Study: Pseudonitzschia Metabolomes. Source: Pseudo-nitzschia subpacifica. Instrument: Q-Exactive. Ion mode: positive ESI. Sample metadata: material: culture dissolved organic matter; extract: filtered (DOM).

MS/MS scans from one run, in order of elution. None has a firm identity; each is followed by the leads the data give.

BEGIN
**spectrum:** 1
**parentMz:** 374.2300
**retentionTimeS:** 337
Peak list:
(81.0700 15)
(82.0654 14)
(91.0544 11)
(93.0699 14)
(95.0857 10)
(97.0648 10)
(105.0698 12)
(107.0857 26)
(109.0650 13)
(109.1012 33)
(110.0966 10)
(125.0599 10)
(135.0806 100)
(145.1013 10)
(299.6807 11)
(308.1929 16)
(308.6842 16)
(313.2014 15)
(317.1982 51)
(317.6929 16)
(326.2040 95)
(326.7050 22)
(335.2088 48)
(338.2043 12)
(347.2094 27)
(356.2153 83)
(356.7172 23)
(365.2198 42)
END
Small ions: 145.1013 C11H13+, 135.0806 C9H11O+, 125.0599 C7H9O2+, 110.0966 C7H12N+, 109.1012 C8H13+, 109.0650 C7H9O+, 107.0857 C8H11+, 105.0698 C8H9+, 97.0648 C6H9O+, 95.0857 C7H11+, 93.0699 C7H9+, 91.0544 C7H7+, 82.0654 C5H8N+, 81.0700 C6H9+. No confident formula. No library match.

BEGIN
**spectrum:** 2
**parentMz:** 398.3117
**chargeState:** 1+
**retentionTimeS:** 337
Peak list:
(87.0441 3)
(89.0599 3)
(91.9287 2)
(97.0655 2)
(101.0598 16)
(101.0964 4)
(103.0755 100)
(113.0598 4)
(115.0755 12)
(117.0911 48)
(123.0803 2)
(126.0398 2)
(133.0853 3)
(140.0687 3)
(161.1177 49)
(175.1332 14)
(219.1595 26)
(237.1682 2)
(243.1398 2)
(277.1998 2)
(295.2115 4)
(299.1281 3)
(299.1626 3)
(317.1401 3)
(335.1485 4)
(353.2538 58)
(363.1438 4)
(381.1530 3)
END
Ion C19H44NO7+, likely [M+NH4]+ of C19H40O7; structure open. Likely class: Organooxygen compounds.
Peaks:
- m/z 353.2538 C17H37O7+ loss of C2H7N
- m/z 175.1332 C9H19O3+
- m/z 161.1177 C8H17O3+
- m/z 117.0911 C6H13O2+
- m/z 115.0755 C6H11O2+
- m/z 103.0755 C5H11O2+
- m/z 101.0964 C6H13O+
- m/z 101.0598 C5H9O2+

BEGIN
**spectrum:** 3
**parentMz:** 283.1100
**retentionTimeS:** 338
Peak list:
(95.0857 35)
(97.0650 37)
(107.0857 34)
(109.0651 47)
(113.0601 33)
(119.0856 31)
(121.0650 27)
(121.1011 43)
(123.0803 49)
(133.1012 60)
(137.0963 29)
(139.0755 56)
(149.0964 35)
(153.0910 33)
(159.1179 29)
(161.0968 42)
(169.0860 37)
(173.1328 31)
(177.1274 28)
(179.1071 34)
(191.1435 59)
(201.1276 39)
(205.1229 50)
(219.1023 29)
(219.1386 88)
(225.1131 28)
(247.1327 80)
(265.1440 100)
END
Mass differences fit HCl to 247.1327. Small ions: 173.1328 C13H17+, 149.0964 C10H13O+, 137.0963 C9H13O+, 133.1012 C10H13+, 123.0803 C8H11O+, 121.1011 C9H13+, 121.0650 C8H9O+, 119.0856 C9H11+, 113.0601 C6H9O2+, 109.0651 C7H9O+, 107.0857 C8H11+, 97.0650 C6H9O+, 95.0857 C7H11+. No confident formula. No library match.

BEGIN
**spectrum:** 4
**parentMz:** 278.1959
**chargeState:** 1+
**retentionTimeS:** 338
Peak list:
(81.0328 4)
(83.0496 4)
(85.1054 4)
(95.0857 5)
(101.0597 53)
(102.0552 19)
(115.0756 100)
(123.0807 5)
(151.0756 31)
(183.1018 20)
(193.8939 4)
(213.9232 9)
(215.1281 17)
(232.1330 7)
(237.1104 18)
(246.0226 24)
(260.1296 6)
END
Tentative formulas, best first: C13H28NO5+ (64% of fragment height). If C13H28NO5+: peaks explained: 215.1281 C11H19O4+, 183.1018 C10H15O3+, 151.0756 C9H11O2+, 123.0807 C8H11O+, 115.0756 C6H11O2+, 101.0597 C5H9O2+, 95.0857 C7H11+, 83.0496 C5H7O+. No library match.

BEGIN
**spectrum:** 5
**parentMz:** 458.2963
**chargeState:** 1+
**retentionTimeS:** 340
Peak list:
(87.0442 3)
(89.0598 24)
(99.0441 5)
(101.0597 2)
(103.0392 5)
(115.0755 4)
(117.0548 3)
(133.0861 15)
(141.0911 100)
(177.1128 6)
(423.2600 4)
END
Ion C20H44NO10+, likely [M+NH4]+ of C20H40O10; structure open.
Peaks:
- m/z 177.1128 C8H17O4+
- m/z 141.0911 C8H13O2+
- m/z 133.0861 C6H13O3+
- m/z 115.0755 C6H11O2+
- m/z 103.0392 C4H7O3+
- m/z 99.0441 C5H7O2+
- m/z 89.0598 C4H9O2+

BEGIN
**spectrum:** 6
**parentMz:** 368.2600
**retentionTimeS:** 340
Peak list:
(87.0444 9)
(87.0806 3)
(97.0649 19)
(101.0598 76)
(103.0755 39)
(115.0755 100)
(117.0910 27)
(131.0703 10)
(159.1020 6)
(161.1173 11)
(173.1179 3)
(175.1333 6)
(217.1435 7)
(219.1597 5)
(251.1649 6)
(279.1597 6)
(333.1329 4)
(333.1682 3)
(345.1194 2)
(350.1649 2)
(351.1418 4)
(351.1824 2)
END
Small ions: 161.1173 C8H17O3+, 159.1020 C8H15O3+, 131.0703 C6H11O3+, 117.0910 C6H13O2+, 115.0755 C6H11O2+, 103.0755 C5H11O2+, 101.0598 C5H9O2+, 97.0649 C6H9O+, 87.0444 C4H7O2+. Tentative formulas, best first: C24H34NO2+ (56% of fragment height). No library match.

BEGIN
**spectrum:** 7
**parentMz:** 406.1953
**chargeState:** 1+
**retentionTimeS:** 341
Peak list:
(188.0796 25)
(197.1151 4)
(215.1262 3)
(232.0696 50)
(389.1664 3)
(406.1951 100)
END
Tentative composition C18H29N3NaO6+.
Peaks:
- m/z 406.1951 C18H29N3NaO6+ precursor
- m/z 232.0696 C9H11N3NaO3+
- m/z 215.1262 C9H20NaO4+
- m/z 197.1151 C9H18NaO3+
- m/z 188.0796 C8H11N3NaO+

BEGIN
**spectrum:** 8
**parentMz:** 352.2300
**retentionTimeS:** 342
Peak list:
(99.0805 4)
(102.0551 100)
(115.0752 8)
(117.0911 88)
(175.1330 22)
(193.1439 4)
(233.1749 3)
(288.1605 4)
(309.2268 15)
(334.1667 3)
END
Small ions: 117.0911 C6H13O2+, 115.0752 C6H11O2+, 102.0551 C4H8NO2+. Tentative formulas, best first: C20H34NO2S+ (54% of fragment height). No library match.

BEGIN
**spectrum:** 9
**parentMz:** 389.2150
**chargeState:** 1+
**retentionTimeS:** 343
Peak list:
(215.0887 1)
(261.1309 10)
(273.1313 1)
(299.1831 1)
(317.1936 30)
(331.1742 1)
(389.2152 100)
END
The ion is C17H34NaO8+. A better scan would help confirm this.
Peaks:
- m/z 389.2152 C17H34NaO8+ precursor
- m/z 317.1936 C14H30NaO6+ loss of C3H4O2
- m/z 261.1309 C10H22NaO6+

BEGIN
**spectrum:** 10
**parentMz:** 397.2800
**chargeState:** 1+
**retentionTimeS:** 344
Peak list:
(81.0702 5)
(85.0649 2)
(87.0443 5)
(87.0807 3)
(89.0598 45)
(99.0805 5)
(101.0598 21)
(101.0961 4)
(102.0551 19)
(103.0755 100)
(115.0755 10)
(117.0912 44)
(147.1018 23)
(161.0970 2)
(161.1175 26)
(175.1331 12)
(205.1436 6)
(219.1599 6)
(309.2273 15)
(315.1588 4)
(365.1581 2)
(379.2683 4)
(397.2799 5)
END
Ion C19H41O8+, likely [M+H]+ of C19H40O8; structure open. Likely class: Organooxygen compounds.
Peaks:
- m/z 397.2799 C19H41O8+ precursor
- m/z 379.2683 C19H39O7+ loss of H2O
- m/z 309.2273 C15H33O6+ loss of C4H8O2
- m/z 219.1599 C11H23O4+
- m/z 205.1436 C10H21O4+
- m/z 175.1331 C9H19O3+
- m/z 161.1175 C8H17O3+
- m/z 147.1018 C7H15O3+
- m/z 117.0912 C6H13O2+
- m/z 115.0755 C6H11O2+
- m/z 103.0755 C5H11O2+
- m/z 101.0598 C5H9O2+
- m/z 99.0805 C6H11O+
- m/z 89.0598 C4H9O2+
- m/z 87.0443 C4H7O2+
- m/z 81.0702 C6H9+

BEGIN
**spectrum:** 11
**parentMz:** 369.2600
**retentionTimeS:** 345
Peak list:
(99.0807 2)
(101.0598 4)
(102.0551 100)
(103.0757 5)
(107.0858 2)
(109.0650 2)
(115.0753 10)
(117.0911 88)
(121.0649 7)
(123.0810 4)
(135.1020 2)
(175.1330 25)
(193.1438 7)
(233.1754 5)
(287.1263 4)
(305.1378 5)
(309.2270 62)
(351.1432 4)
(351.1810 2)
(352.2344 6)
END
Ion C16H37N2O7+, likely [M+NH4]+ of C16H33NO7; structure open.
Peaks:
- m/z 352.2344 C16H34NO7+ loss of NH3
- m/z 309.2270 C15H33O6+ loss of CH4N2O
- m/z 233.1754 C12H25O4+
- m/z 193.1438 C9H21O4+
- m/z 175.1330 C9H19O3+
- m/z 121.0649 C8H9O+
- m/z 117.0911 C6H13O2+
- m/z 115.0753 C6H11O2+
- m/z 103.0757 C5H11O2+
- m/z 102.0551 C4H8NO2+
- m/z 101.0598 C5H9O2+

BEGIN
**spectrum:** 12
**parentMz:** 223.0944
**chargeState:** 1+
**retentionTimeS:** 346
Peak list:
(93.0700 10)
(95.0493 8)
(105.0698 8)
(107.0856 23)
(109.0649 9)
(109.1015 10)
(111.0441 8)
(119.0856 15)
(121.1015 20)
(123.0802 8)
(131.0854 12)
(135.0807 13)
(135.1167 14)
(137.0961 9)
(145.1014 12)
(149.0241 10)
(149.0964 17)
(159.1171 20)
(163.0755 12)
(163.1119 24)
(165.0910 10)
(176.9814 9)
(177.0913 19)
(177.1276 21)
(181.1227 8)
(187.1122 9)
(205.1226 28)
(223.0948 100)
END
Ion C10H16NaO4+, likely [M+Na]+ of C10H16O4; structure open.
Peaks:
- m/z 223.0948 C10H16NaO4+ precursor
- m/z 165.0910 C10H13O2+ loss of H3NaO2
- m/z 163.0755 C10H11O2+ loss of H5NaO2
- m/z 149.0964 C10H13O+ loss of H3NaO3
- m/z 137.0961 C9H13O+ loss of CH3NaO3
- m/z 135.0807 C9H11O+ loss of CH5NaO3
- m/z 131.0854 C10H11+ loss of H5NaO4
- m/z 123.0802 C8H11O+
- m/z 121.1015 C9H13+
- m/z 119.0856 C9H11+
- m/z 111.0441 C6H7O2+
- m/z 109.1015 C8H13+
- m/z 109.0649 C7H9O+
- m/z 107.0856 C8H11+
- m/z 105.0698 C8H9+
- m/z 95.0493 C6H7O+
- m/z 93.0700 C7H9+

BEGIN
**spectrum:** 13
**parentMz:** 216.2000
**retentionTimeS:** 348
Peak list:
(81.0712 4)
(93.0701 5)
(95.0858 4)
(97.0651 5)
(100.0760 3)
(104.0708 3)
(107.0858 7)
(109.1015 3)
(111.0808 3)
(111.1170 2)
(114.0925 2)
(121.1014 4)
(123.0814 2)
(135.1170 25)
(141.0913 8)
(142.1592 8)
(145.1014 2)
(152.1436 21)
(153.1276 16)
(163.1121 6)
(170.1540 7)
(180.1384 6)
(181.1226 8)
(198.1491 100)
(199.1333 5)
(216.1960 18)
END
No confident formula. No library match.

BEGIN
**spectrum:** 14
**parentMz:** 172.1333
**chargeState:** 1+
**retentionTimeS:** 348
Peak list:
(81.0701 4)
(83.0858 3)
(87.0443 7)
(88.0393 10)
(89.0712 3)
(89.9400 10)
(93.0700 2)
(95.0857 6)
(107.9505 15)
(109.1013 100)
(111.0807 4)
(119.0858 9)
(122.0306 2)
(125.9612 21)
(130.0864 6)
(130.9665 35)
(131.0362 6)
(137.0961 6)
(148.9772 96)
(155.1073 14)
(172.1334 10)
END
Ion C9H18NO2+, likely [M+NH4]+ of C9H14O2; structure open. Some main peaks are unassigned, so the spectrum may be mixed.

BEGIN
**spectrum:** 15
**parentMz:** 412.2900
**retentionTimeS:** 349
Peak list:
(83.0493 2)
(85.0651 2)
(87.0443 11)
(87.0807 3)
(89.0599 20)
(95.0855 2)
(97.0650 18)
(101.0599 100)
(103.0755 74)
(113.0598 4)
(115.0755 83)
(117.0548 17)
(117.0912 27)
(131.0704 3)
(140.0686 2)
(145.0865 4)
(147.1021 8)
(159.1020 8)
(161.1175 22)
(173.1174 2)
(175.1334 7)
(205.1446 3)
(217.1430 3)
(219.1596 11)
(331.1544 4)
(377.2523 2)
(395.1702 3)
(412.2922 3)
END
Ion C19H42NO8+, likely [M+NH4]+ of C19H38O8; structure open.
Peaks:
- m/z 412.2922 C19H42NO8+ precursor
- m/z 219.1596 C11H23O4+
- m/z 175.1334 C9H19O3+
- m/z 161.1175 C8H17O3+
- m/z 159.1020 C8H15O3+
- m/z 147.1021 C7H15O3+
- m/z 117.0912 C6H13O2+
- m/z 117.0548 C5H9O3+
- m/z 115.0755 C6H11O2+
- m/z 103.0755 C5H11O2+
- m/z 101.0599 C5H9O2+
- m/z 97.0650 C6H9O+
- m/z 89.0599 C4H9O2+
- m/z 87.0443 C4H7O2+

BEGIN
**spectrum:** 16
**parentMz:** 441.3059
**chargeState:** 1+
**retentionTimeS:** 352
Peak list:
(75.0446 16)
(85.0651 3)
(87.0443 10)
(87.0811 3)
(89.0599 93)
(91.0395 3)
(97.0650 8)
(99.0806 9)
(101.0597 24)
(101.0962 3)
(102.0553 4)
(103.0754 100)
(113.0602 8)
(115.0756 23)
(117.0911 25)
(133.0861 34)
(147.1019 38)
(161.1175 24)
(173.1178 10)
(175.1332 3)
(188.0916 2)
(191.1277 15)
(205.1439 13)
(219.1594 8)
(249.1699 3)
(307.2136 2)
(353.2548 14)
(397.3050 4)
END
Ion C21H45O9+, likely [M+H]+ of C21H44O9; structure open. Likely class: Organooxygen compounds.
Peaks:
- m/z 353.2548 C17H37O7+ loss of C4H8O2
- m/z 219.1594 C11H23O4+
- m/z 205.1439 C10H21O4+
- m/z 191.1277 C9H19O4+
- m/z 173.1178 C9H17O3+
- m/z 161.1175 C8H17O3+
- m/z 147.1019 C7H15O3+
- m/z 133.0861 C6H13O3+
- m/z 117.0911 C6H13O2+
- m/z 115.0756 C6H11O2+
- m/z 113.0602 C6H9O2+
- m/z 103.0754 C5H11O2+
- m/z 101.0597 C5H9O2+
- m/z 99.0806 C6H11O+
- m/z 97.0650 C6H9O+
- m/z 89.0599 C4H9O2+
- m/z 87.0443 C4H7O2+
- m/z 75.0446 C3H7O2+

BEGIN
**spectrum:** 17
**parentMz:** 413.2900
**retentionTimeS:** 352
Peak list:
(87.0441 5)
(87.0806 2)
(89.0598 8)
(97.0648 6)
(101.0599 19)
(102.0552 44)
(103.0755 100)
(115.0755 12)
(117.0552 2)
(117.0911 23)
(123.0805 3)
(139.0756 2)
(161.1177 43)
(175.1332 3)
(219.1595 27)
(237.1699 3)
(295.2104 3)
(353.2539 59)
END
Tentative composition C23H41O6+.
Peaks:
- m/z 219.1595 C11H23O4+
- m/z 161.1177 C8H17O3+
- m/z 117.0911 C6H13O2+
- m/z 115.0755 C6H11O2+
- m/z 103.0755 C5H11O2+
- m/z 101.0599 C5H9O2+
- m/z 97.0648 C6H9O+
- m/z 87.0441 C4H7O2+

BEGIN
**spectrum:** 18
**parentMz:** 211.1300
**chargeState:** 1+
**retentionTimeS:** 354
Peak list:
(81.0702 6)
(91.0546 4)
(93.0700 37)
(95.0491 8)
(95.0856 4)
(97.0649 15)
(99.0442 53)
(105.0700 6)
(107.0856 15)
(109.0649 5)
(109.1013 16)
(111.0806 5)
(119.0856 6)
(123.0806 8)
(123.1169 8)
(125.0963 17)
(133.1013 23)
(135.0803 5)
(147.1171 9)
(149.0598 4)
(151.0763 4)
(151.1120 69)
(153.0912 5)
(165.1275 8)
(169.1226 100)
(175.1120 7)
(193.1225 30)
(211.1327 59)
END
Small ions: 169.1226 C10H17O2+, 135.0803 C9H11O+. Tentative formulas, best first: C10H20NaO3+ (83% of fragment height). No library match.

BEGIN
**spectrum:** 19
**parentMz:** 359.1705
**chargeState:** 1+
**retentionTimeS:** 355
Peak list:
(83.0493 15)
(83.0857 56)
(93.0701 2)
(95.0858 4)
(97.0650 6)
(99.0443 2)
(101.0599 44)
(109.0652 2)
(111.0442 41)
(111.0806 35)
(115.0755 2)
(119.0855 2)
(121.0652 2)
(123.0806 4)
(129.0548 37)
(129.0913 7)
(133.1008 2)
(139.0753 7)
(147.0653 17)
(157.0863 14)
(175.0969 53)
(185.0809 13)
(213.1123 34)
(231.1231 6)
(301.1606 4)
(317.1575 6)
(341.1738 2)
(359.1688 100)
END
Tentative composition C17H27O8+.
Peaks:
- m/z 359.1688 C17H27O8+ precursor
- m/z 231.1231 C11H19O5+
- m/z 213.1123 C11H17O4+
- m/z 185.0809 C9H13O4+
- m/z 175.0969 C8H15O4+
- m/z 157.0863 C8H13O3+
- m/z 147.0653 C6H11O4+
- m/z 139.0753 C8H11O2+
- m/z 129.0913 C7H13O2+
- m/z 129.0548 C6H9O3+
- m/z 123.0806 C8H11O+
- m/z 121.0652 C8H9O+
- m/z 111.0806 C7H11O+
- m/z 111.0442 C6H7O2+
- m/z 101.0599 C5H9O2+
- m/z 97.0650 C6H9O+
- m/z 95.0858 C7H11+
- m/z 93.0701 C7H9+
- m/z 83.0857 C6H11+
- m/z 83.0493 C5H7O+
